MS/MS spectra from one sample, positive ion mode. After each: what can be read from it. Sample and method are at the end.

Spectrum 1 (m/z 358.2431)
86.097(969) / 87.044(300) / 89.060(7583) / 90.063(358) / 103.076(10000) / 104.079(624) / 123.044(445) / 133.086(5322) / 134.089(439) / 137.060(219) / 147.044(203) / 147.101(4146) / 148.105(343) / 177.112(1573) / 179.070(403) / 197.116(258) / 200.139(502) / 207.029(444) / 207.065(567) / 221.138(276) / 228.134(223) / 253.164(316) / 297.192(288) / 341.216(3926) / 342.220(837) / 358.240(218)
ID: Likely COCCOCCOCCOCCOCCOCCOCCO (C15H32O8, [M+NH4]+). Class: Organooxygen compounds. Confidence 0.76. Eluted at 131 s.
Peak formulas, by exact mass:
358.240 C15H36NO8+ (precursor)
341.216 C15H33O8+ (NH3 lost)
179.070 C10H11O3+
177.112 C8H17O4+
147.101 C7H15O3+ (*CCOCCOCCOC)
123.044 C7H7O2+
103.076 C5H11O2+ (*CCOCCOC)
89.060 C4H9O2+
Structure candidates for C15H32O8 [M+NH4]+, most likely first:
COCCOCCOCCOCCOCCOCCOCCO (0.76)
not listed (0.24)

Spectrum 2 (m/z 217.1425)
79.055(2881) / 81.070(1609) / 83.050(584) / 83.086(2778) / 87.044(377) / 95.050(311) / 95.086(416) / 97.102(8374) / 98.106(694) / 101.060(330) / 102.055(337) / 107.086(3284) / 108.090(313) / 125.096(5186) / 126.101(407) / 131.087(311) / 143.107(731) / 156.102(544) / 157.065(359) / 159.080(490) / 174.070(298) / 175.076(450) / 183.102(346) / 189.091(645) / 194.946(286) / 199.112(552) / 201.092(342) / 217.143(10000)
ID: A weak lead: MG 8:0;O, C11H22O5, [M+H-H2O]+. Confidence 0.69. Eluted at 131 s.
Peak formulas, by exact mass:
217.143 C11H21O4+ (precursor)
183.102 C10H15O3+ (CH6O lost)
143.107 C8H15O2+ (C3H6O2 lost)
125.096 C8H13O+ (C3H8O3 lost)
107.086 C8H11+
97.102 C7H13+
95.086 C7H11+
87.044 C4H7O2+
83.086 C6H11+
83.050 C5H7O+
81.070 C6H9+
79.055 C6H7+

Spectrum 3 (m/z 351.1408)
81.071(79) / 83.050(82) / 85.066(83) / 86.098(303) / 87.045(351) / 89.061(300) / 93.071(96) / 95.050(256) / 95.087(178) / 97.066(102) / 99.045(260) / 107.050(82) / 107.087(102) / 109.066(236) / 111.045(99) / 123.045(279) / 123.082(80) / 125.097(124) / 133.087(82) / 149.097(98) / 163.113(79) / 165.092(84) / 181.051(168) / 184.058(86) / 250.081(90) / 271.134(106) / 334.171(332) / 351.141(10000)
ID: By mass alone: 125.097 C8H13O+, 87.045 C4H7O2+. No confident formula. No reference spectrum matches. Eluted at 131 s.

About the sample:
Listed for the study as a whole: Homo sapiens, environmental samples
Mass spectrometer: Orbitrap (Q-Exactive)
Study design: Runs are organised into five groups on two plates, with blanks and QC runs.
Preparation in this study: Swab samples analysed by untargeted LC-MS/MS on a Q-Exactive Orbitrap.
Material: swab
